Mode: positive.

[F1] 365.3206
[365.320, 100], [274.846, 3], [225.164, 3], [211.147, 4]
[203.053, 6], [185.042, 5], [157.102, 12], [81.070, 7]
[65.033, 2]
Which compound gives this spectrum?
Small ions: 157.102 C12H13+, 81.070 C6H9+.

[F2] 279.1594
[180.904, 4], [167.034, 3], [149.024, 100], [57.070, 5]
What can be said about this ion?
[M+H]+ of C16H22O4; best candidate, uncertain: MEHP, CCCCC(CC)COC(=O)c1ccccc1C(=O)O. (p = 0.65).
Possible structures for C16H22O4 [M+H]+ (probability): 0.65 MEHP, CCCCC(CC)COC(=O)c1ccccc1C(=O)O | 0.04 Octyl hydrogen phthalate, CCCCCCCCOC(=O)c1ccccc1C(=O)O | 0.31 none of these
Annotated peaks: 149.024 C8H5O3+ | 57.070 C4H9+

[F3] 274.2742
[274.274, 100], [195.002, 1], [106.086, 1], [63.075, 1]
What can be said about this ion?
The ion is C16H36NO2+.

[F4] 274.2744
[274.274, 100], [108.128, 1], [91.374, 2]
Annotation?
Best ion formula, uncertain: C16H36NO2+. A better scan would help confirm this.

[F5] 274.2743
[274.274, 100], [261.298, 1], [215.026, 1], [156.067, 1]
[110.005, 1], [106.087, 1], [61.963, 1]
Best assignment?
Best ion formula, uncertain: C16H36NO2+.

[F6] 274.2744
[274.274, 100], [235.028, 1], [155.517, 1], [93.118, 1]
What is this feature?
Best ion formula, uncertain: C16H36NO2+. A better scan would help confirm this.

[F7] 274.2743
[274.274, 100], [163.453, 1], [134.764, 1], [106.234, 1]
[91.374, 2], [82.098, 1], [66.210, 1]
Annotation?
Best ion formula, uncertain: C16H36NO2+. A better scan would help confirm this.

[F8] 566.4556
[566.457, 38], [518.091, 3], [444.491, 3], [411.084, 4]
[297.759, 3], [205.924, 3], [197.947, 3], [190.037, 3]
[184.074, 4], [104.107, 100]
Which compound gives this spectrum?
Probably LPC O-22:0, C30H64NO6P, as [M+H]+. (p = 0.76).
Annotated peaks: 566.457 C30H65NO6P+ precursor | 104.107 C5H14NO+

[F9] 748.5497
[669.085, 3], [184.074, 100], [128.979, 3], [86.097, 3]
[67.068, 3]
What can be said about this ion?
Probably PS O-34:1, C40H78NO9P, as [M+H]+. (p = 0.81).
Annotated peaks: 184.074 C5H15NO4P+

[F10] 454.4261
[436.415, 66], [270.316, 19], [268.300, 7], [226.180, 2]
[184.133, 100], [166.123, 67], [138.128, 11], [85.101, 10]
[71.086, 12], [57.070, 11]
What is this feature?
[M+H]+ of C28H55NO3; a weak lead is 10-(octadecylamino)-10-oxodecanoic acid, CCCCCCCCCCCCCCCCCCNC(=O)CCCCCCCCC(=O)O or something close to it. (p = 0.70).
Possible structures for C28H55NO3 [M+H]+ (probability): 0.70 10-(octadecylamino)-10-oxodecanoic acid, CCCCCCCCCCCCCCCCCCNC(=O)CCCCCCCCC(=O)O | 0.30 none of these
Annotated peaks: 436.415 C28H54NO2+ | 270.316 C18H40N+ | 268.300 C18H38N+ | 184.133 C10H18NO2+ | 166.123 C10H16NO+ | 138.128 C9H16N+ | 85.101 C6H13+ | 71.086 C5H11+ | 57.070 C4H9+

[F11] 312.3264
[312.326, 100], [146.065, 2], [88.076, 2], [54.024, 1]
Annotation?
Best ion formula, uncertain: C20H42NO+.

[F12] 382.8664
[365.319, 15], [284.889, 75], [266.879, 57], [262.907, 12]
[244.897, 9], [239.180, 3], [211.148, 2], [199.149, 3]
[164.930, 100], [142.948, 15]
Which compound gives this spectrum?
Likely inorganic or metal-containing ion. (p = 0.80).

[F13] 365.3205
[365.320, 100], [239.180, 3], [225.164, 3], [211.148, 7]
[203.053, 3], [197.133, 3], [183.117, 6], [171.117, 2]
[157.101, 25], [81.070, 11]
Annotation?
Tentative formulas, best first: C27H41+ (score 0.86, explains 80%). Under C27H41+: peaks explained: 239.180 C18H23+, 225.164 C17H21+, 211.148 C16H19+, 197.133 C15H17+, 183.117 C14H15+, 171.117 C13H15+, 157.101 C12H13+, 81.070 C6H9+.

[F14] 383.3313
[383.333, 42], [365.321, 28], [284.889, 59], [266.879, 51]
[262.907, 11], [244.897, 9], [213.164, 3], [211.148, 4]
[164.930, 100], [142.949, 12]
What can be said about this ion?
The ion is C27H43O+. This ion alone may not settle the call. Some main peaks are unassigned, so the spectrum may be mixed.

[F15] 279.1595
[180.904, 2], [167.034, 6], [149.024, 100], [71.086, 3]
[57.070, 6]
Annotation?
[M+H]+ of C16H22O4; best candidate, uncertain: MEHP, CCCCC(CC)COC(=O)c1ccccc1C(=O)O. Class: Benzene and substituted derivatives. (p = 0.66).
Possible structures for C16H22O4 [M+H]+ (probability): 0.66 MEHP, CCCCC(CC)COC(=O)c1ccccc1C(=O)O | 0.04 Octyl hydrogen phthalate, CCCCCCCCOC(=O)c1ccccc1C(=O)O | 0.30 none of these
Annotated peaks: 167.034 C8H7O4+ | 149.024 C8H5O3+ | 57.070 C4H9+

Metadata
Species: Homo sapiens
Mass spectrometer: Thermo Q Exactive Orbitrap
Sample: genotype: THEM6 knockout 2 (CRISPR); extract: butanol-methanol 1:1; material: prostate cancer cells; strain: 22Rv1; chromatography: Reversed phase; Acquity CSH C18 (100 x 2.1mm, 1.7um); condition: 22rv1_T6_KO2
Title: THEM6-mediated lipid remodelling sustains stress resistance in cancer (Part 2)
